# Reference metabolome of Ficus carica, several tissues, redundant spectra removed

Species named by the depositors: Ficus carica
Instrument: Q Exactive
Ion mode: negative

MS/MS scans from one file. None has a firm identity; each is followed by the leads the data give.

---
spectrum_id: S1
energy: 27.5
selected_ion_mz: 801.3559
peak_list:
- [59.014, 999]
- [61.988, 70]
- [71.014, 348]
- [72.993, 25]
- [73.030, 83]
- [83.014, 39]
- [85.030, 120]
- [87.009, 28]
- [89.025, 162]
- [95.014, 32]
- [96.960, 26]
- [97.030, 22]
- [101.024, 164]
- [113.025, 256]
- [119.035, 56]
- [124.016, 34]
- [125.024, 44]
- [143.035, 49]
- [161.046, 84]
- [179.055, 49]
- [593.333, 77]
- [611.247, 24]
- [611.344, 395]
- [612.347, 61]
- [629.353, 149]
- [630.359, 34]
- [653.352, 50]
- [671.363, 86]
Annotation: Ion formula probably C38H57O18-.
Fragment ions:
611.344 = C32H51O11- (loss of C6H6O7)
593.333 = C32H49O10-
179.055 = C6H11O6-
161.046 = C6H9O5-
143.035 = C6H7O4-
125.024 = C6H5O3-
119.035 = C4H7O4-
113.025 = C5H5O3-
101.024 = C4H5O3-
89.025 = C3H5O3-
85.030 = C4H5O2-
73.030 = C3H5O2-
71.014 = C3H3O2-
59.014 = C2H3O2-

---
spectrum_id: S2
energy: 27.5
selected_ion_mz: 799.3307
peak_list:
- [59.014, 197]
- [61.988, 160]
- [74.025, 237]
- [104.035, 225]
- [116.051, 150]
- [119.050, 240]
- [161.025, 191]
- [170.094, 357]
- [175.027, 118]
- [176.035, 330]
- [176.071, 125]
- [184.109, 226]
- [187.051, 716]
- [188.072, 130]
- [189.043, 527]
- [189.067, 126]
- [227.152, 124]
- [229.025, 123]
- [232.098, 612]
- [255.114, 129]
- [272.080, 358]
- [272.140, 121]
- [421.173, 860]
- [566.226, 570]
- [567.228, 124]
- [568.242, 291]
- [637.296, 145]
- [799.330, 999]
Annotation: Fragments with one fitting formula: 170.094 C7H12N3O2-, 116.051 C8H6N-, 104.035 C3H6NO3-, 74.025 C2H4NO2-, 59.014 C2H3O2-. Formula: undetermined. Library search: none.

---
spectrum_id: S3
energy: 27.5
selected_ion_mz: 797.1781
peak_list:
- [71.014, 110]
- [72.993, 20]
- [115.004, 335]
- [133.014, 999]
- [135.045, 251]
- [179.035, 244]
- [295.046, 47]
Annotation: Ion formula probably C34H37O22-.
Fragment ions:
295.046 = C13H11O8-
179.035 = C9H7O4-
135.045 = C8H7O2-
133.014 = C4H5O5-
115.004 = C4H3O4-
71.014 = C3H3O2-
